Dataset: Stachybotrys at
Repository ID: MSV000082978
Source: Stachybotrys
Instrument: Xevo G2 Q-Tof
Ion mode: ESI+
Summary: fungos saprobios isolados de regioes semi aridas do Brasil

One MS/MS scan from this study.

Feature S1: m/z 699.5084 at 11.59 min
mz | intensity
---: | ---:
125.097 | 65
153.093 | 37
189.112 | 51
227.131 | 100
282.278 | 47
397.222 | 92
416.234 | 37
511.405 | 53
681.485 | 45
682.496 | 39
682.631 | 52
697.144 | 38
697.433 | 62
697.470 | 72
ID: Ion formula probably C39H71O10+. This scan alone may not settle the call.
